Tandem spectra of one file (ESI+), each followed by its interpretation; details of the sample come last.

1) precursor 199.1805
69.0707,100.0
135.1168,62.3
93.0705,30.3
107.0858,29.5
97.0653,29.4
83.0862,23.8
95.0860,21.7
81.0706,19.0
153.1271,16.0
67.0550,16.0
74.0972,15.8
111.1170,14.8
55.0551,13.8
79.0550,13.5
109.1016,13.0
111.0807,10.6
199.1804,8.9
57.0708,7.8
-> C11H23N2O+; most likely C11H22N2O as [M+H]+. No structure assigned. A better scan would help confirm this. Retention 18.8 min.
Peak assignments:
- m/z 55.0551 C4H7+
- m/z 57.0708 C4H9+
- m/z 67.0550 C5H7+
- m/z 69.0707 C5H9+
- m/z 74.0972 C4H12N+
- m/z 79.0550 C6H7+
- m/z 81.0706 C6H9+
- m/z 83.0862 C6H11+
- m/z 93.0705 C7H9+
- m/z 95.0860 C7H11+
- m/z 97.0653 C6H9O+
- m/z 107.0858 C8H11+ (loss of C3H12N2O)
- m/z 109.1016 C8H13+ (loss of C3H10N2O)
- m/z 111.0807 C7H11O+ (loss of C4H12N2)
- m/z 111.1170 C8H15+ (loss of C3H8N2O)
- m/z 135.1168 C10H15+ (loss of CH8N2O)
- m/z 153.1271 C10H17O+ (loss of CH6N2)
- m/z 199.1804 C11H23N2O+ precursor

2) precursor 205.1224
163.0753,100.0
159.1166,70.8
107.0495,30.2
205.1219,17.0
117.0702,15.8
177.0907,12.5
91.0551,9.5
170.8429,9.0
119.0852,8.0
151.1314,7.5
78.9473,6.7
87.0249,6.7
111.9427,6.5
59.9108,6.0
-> [M+H-H2O]+ of C13H18O3; best candidate, uncertain: 2-Hydroxyibuprofen, CC(C(=O)O)c1ccc(CC(C)(C)O)cc1. The call may need more than this one scan. Retention 16.5 min.
Possible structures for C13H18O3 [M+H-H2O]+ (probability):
- 2-Hydroxyibuprofen, CC(C(=O)O)c1ccc(CC(C)(C)O)cc1 (58%)
- none of these (42%)
Peak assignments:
- m/z 91.0551 C7H7+
- m/z 107.0495 C7H7O+ (loss of C6H10O)
- m/z 117.0702 C9H9+ (loss of C4H8O2)
- m/z 119.0852 C9H11+ (loss of C4H6O2)
- m/z 159.1166 C12H15+ (loss of CH2O2)
- m/z 163.0753 C10H11O2+ (loss of C3H6)
- m/z 205.1219 C13H17O2+ precursor

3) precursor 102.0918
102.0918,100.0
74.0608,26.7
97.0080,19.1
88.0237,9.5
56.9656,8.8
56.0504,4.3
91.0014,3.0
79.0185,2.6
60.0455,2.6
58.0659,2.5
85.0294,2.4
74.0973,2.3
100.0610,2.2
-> Composition C5H12NO+; not identified further. Retention 16.2 min.

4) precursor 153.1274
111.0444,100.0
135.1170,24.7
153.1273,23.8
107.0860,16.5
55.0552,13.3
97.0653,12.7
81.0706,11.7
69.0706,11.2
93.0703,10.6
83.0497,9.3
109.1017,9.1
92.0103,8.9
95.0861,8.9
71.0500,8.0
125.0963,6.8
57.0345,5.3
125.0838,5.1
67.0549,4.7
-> Composition C10H17O+; not identified further. Retention 15.3 min.
Peak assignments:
- m/z 55.0552 C4H7+ (loss of C6H10O)
- m/z 57.0345 C3H5O+ (loss of C7H12)
- m/z 67.0549 C5H7+ (loss of C5H10O)
- m/z 69.0706 C5H9+ (loss of C5H8O)
- m/z 71.0500 C4H7O+ (loss of C6H10)
- m/z 81.0706 C6H9+ (loss of C4H8O)
- m/z 83.0497 C5H7O+ (loss of C5H10)
- m/z 93.0703 C7H9+ (loss of C3H8O)
- m/z 95.0861 C7H11+ (loss of C3H6O)
- m/z 97.0653 C6H9O+ (loss of C4H8)
- m/z 107.0860 C8H11+ (loss of C2H6O)
- m/z 109.1017 C8H13+ (loss of C2H4O)
- m/z 125.0963 C8H13O+ (loss of C2H4)
- m/z 135.1170 C10H15+ (loss of H2O)
- m/z 153.1273 C10H17O+ precursor

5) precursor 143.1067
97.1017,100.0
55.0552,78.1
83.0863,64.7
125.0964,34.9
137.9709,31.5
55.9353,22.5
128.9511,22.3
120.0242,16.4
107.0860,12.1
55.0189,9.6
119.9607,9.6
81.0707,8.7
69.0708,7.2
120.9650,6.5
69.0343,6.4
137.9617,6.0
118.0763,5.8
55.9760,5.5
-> [M+H]+ of C8H14O2; best candidate, uncertain: gamma-Octanolactone, CCCCC1CCC(=O)O1. Likely class: Lactones. Retention 20.3 min.
Possible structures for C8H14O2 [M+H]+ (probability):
- gamma-Octanolactone, CCCCC1CCC(=O)O1 (51%)
- CCCC1CCCC(=O)O1 (17%)
- none of these (32%)
Peak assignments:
- m/z 55.0189 C3H3O+ (loss of C5H12O)
- m/z 55.0552 C4H7+ (loss of C4H8O2)
- m/z 69.0343 C4H5O+ (loss of C4H10O)
- m/z 69.0708 C5H9+ (loss of C3H6O2)
- m/z 81.0707 C6H9+ (loss of C2H6O2)
- m/z 83.0863 C6H11+ (loss of C2H4O2)
- m/z 97.1017 C7H13+ (loss of CH2O2)
- m/z 107.0860 C8H11+ (loss of 2 H2O)
- m/z 125.0964 C8H13O+ (loss of H2O)

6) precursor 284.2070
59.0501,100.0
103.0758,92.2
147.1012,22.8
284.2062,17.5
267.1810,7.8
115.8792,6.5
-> Likely 2,5,8,11,14,17-Hexaoxaoctadecane, COCCOCCOCCOCCOCCOC (C12H26O6, [M+NH4]+). Likely class: Organooxygen compounds. Retention 10.9 min.
Possible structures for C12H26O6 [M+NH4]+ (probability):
- 2,5,8,11,14,17-Hexaoxaoctadecane, COCCOCCOCCOCCOCCOC (86%)
- none of these (14%)
Peak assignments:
- m/z 59.0501 C3H7O+
- m/z 103.0758 C5H11O2+
- m/z 147.1012 C7H15O3+
- m/z 267.1810 C12H27O6+ (loss of NH3)
- m/z 284.2062 C12H30NO6+ precursor

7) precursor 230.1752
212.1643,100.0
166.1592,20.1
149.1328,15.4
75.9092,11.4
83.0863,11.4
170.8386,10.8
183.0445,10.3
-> Composition C12H24NO3+; not identified further. A better scan would help confirm this. Retention 17.8 min.

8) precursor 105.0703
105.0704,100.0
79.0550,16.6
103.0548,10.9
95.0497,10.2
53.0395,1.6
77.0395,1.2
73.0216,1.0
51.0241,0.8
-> Composition C8H9+; not identified further. Retention 17.0 min.

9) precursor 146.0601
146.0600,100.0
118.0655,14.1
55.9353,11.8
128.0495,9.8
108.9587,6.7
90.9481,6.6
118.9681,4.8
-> Composition C9H8NO+; not identified further. Retention 14.7 min.

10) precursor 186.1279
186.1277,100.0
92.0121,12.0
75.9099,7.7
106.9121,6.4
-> Tentative composition C13H16N+. Retention 17.5 min.

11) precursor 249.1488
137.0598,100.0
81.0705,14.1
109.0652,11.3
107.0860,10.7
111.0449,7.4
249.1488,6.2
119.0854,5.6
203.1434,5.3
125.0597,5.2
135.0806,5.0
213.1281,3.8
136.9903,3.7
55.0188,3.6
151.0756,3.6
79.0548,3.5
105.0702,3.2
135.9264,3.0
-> C15H21O3+; most likely C15H20O3 as [M+H]+. No structure assigned. Retention 19.9 min.
Peak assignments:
- m/z 81.0705 C6H9+
- m/z 107.0860 C8H11+
- m/z 109.0652 C7H9O+
- m/z 111.0449 C6H7O2+
- m/z 119.0854 C9H11+
- m/z 125.0597 C7H9O2+
- m/z 135.0806 C9H11O+
- m/z 137.0598 C8H9O2+
- m/z 203.1434 C14H19O+ (loss of CH2O2)
- m/z 249.1488 C15H21O3+ precursor

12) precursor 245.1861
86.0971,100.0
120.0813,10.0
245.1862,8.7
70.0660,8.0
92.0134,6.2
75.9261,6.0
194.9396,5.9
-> [M+H]+ of C12H24N2O3; a weak lead is H-Leu-Ile-OH, CCC(C)C(NC(=O)C(N)CC(C)C)C(=O)O or something close to it. Likely class: Carboxylic acids and derivatives. Retention 12.4 min.
Peak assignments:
- m/z 70.0660 C4H8N+
- m/z 86.0971 C5H12N+
- m/z 120.0813 C8H10N+
- m/z 245.1862 C12H25N2O3+ precursor

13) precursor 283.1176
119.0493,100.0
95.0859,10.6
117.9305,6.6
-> Tentative composition C14H19O6+. Retention 22.9 min.
Peak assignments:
- m/z 95.0859 C7H11+
- m/z 119.0493 C8H7O+

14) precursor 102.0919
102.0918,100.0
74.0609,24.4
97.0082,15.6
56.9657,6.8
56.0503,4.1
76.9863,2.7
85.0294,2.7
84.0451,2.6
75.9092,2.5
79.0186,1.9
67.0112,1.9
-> Composition C5H12NO+; not identified further. Retention 16.6 min.

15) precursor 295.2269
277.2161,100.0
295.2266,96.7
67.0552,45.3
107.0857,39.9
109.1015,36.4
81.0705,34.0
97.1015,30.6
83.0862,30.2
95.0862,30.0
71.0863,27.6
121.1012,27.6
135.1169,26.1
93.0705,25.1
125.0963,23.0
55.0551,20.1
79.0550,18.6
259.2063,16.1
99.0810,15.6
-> Composition C18H31O3+; not identified further. Retention 23.5 min.
Peak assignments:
- m/z 55.0551 C4H7+
- m/z 67.0552 C5H7+
- m/z 71.0863 C5H11+
- m/z 79.0550 C6H7+
- m/z 81.0705 C6H9+
- m/z 83.0862 C6H11+
- m/z 93.0705 C7H9+
- m/z 95.0862 C7H11+
- m/z 97.1015 C7H13+
- m/z 99.0810 C6H11O+
- m/z 107.0857 C8H11+
- m/z 109.1015 C8H13+
- m/z 121.1012 C9H13+
- m/z 125.0963 C8H13O+
- m/z 135.1169 C10H15+
- m/z 259.2063 C18H27O+ (loss of 2 H2O)
- m/z 295.2266 C18H31O3+ precursor

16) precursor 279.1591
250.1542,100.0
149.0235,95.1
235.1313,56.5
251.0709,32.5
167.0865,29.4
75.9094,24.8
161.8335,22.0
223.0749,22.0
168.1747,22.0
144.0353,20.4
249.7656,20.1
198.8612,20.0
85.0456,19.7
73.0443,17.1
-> Composition C16H23O4+; not identified further. Retention 18.8 min.

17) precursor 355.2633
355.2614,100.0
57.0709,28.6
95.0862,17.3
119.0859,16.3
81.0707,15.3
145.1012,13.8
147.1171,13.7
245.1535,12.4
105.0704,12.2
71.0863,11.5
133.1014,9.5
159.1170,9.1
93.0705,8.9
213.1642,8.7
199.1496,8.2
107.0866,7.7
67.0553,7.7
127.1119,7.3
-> Fragments with one fitting formula: 159.1170 C12H15+, 147.1171 C11H15+, 133.1014 C10H13+, 127.1119 C8H15O+, 119.0859 C9H11+, 105.0704 C8H9+, 95.0862 C7H11+, 93.0705 C7H9+, 71.0863 C5H11+. Retention 24.1 min.

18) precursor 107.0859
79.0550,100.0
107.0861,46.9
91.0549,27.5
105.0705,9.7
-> Tentative composition C8H11+. Retention 13.6 min.
Peak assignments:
- m/z 79.0550 C6H7+ (loss of C2H4)
- m/z 91.0549 C7H7+ (loss of CH4)
- m/z 107.0861 C8H11+ precursor

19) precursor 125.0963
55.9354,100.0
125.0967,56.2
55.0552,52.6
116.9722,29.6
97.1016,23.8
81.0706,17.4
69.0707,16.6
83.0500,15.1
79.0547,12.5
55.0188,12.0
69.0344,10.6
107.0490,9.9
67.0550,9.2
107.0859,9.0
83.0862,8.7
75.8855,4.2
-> Composition C8H13O+; not identified further. Retention 11.3 min.
Peak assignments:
- m/z 55.0188 C3H3O+ (loss of C5H10)
- m/z 55.0552 C4H7+ (loss of C4H6O)
- m/z 67.0550 C5H7+ (loss of C3H6O)
- m/z 69.0344 C4H5O+ (loss of C4H8)
- m/z 69.0707 C5H9+ (loss of C3H4O)
- m/z 79.0547 C6H7+ (loss of C2H6O)
- m/z 81.0706 C6H9+ (loss of C2H4O)
- m/z 83.0500 C5H7O+ (loss of C3H6)
- m/z 83.0862 C6H11+ (loss of C2H2O)
- m/z 97.1016 C7H13+ (loss of CO)
- m/z 107.0859 C8H11+ (loss of H2O)
- m/z 125.0967 C8H13O+ precursor

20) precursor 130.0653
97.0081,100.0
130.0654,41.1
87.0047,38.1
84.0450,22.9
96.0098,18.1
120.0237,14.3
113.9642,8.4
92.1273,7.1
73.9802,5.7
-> Tentative composition C9H8N+. The call may need more than this one scan. Much of the strong signal is not assigned to this ion. Retention 23.7 min.

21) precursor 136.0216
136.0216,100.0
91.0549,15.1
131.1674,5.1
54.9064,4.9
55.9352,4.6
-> Tentative composition C7H6NS+. Retention 17.5 min.

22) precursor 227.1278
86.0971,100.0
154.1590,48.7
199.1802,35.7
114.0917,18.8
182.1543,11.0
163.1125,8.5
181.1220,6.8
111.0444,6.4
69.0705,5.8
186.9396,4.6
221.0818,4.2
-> Fragments with one fitting formula: 163.1125 C11H15O+, 111.0444 C6H7O2+, 86.0971 C5H12N+, 69.0705 C5H9+. Often a marker: 86.0971 (leucine or isoleucine immonium); isomers are possible. Retention 15.1 min.

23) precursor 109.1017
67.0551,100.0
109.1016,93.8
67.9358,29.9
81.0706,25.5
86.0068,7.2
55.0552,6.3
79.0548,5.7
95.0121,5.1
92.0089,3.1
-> Mass differences fit C2H4 to 81.0706, C3H6 to 67.0551. Fragments with one fitting formula: 81.0706 C6H9+, 79.0548 C6H7+. Retention 18.0 min.

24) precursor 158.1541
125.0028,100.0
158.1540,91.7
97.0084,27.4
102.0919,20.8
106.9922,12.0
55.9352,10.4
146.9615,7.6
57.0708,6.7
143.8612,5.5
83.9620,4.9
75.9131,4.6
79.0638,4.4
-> C9H20NO+; most likely C9H19NO as [M+H]+. No structure assigned. Much of the strong signal is not assigned to this ion. Retention 23.5 min.

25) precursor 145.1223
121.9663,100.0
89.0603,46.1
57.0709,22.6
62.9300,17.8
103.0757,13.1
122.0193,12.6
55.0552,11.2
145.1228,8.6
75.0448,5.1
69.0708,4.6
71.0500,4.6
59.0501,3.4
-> C8H17O2+; most likely C8H16O2 as [M+H]+. No structure assigned. Much of the strong signal is not assigned to this ion. Retention 24.3 min.

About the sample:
Acquired on: Q Exactive
Study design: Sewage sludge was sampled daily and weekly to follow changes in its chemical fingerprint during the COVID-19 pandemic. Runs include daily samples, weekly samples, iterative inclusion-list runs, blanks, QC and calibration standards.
Material: sewage sludge
Method: iterative inclusion list acquisition
Project: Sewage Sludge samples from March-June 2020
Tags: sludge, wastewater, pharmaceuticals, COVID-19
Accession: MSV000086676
